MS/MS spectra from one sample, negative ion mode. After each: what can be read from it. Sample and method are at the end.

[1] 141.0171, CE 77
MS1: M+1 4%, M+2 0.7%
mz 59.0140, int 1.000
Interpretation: Ion formula probably C4H6NaO4-. This ion alone may not settle the call. (p = 0.86). tR 688 s.

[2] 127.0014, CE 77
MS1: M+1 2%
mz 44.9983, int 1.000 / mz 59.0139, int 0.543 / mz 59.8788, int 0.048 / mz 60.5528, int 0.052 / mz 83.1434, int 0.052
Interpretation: Probably not a sample metabolite as such: salt cluster ion, C3H4O4Na-. (p = 0.97). tR 683 s.

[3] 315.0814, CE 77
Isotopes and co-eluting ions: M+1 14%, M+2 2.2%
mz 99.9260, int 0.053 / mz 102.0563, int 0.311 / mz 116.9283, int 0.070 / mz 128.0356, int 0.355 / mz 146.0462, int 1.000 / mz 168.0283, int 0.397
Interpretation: No annotation. tR 689 s.

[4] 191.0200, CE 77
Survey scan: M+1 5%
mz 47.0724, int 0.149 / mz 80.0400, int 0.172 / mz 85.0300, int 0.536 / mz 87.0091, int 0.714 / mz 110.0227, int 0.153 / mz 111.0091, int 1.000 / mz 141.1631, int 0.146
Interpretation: [M-H]- of C6H8O7; a weak lead is Citric acid, O=C(O)CC(O)(CC(=O)O)C(=O)O or something close to it. (p = 0.65). tR 687 s.
Chance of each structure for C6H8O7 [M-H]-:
  0.34 Citric acid, O=C(O)CC(O)(CC(=O)O)C(=O)O
  0.06 2-(dioxiran-3-ylmethyl)-2-hydroxybutanedioic acid, O=C(O)CC(O)(CC1OO1)C(=O)O
  0.05 2-[(3R)-3,5,5-trihydroxy-2-oxooxolan-3-yl]acetic acid, O=C(O)CC1(O)CC(O)(O)OC1=O
  0.55 not listed

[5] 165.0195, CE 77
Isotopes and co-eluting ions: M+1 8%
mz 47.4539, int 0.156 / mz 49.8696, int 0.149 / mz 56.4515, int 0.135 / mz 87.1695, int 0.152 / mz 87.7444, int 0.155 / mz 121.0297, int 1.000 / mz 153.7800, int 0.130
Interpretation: Mass differences fit CO2 to 121.0297. Likely formula C8H6O4 ([M-H]-, ion C8H5O4-). A better scan would help confirm this. (p = 0.90). tR 684 s.

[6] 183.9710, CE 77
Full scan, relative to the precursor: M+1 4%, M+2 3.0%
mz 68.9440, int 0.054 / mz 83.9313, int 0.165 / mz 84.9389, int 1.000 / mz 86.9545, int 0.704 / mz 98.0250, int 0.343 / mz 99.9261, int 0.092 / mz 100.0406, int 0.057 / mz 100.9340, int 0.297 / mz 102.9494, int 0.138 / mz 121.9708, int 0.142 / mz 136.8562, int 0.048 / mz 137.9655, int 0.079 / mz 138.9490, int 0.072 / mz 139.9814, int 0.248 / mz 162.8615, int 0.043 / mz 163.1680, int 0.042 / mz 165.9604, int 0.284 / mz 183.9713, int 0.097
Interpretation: Likely inorganic or metal-containing ion. (p = 0.80). tR 689 s.

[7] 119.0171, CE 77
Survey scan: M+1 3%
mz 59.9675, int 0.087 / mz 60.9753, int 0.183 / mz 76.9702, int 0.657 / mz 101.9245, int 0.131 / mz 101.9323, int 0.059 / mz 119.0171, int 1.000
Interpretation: Mass differences fit C3H6 to 76.9702. Ion formula probably C4H7O2S-. Likely class: Sulfonyls. (p = 0.51). tR 683 s.

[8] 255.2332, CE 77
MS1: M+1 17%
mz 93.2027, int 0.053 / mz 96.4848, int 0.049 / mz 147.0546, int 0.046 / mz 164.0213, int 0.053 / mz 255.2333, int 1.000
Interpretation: Ion formula probably C16H31O2-. A better scan would help confirm this. tR 689 s.

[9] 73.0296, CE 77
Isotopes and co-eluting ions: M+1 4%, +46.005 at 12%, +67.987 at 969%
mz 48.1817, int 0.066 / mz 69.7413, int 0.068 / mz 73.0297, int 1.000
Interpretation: The ion is C3H5O2-. A better scan would help confirm this. tR 686 s.

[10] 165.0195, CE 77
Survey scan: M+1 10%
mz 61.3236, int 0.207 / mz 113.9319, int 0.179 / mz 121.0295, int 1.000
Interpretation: Mass differences fit CO2 to 121.0295. Likely formula C8H6O4 ([M-H]-, ion C8H5O4-). A better scan would help confirm this. (p = 0.88). tR 688 s.

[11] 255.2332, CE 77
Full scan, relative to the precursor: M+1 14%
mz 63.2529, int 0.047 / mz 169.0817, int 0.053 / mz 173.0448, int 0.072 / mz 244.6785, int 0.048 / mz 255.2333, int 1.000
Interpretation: The ion is C16H31O2-. A better scan would help confirm this. tR 685 s.

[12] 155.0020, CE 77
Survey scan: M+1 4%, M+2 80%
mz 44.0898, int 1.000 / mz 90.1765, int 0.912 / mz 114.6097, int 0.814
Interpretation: Ion formula probably C3H7O5S-. A better scan would help confirm this. Some main peaks are unassigned, so the spectrum may be mixed. tR 685 s.

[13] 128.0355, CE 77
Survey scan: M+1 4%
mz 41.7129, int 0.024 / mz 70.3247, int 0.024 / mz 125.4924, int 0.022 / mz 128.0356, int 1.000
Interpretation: Ion formula probably C5H6NO3-. A better scan would help confirm this. tR 687 s.

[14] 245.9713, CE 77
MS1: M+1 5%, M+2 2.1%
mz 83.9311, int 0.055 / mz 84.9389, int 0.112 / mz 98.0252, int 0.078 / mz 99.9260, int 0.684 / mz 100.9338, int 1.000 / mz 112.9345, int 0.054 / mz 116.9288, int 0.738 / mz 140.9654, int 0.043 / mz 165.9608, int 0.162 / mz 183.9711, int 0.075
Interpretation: Likely inorganic or metal-containing ion. (p = 0.80). tR 689 s.

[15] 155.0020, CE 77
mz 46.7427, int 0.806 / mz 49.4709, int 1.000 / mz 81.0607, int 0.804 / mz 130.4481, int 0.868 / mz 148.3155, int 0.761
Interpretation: Ion formula probably C3H7O5S-. A better scan would help confirm this. Some main peaks are unassigned, so the spectrum may be mixed. tR 688 s.

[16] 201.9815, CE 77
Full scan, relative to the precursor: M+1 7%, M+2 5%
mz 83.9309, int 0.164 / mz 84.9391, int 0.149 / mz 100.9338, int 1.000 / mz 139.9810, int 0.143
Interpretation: Likely inorganic or metal-containing ion. (p = 0.80). tR 688 s.

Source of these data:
Mass spectrometer: Thermo Orbitrap Exploris 240
Run type: pooled QC
This injection: material: Bacterial cells
Title: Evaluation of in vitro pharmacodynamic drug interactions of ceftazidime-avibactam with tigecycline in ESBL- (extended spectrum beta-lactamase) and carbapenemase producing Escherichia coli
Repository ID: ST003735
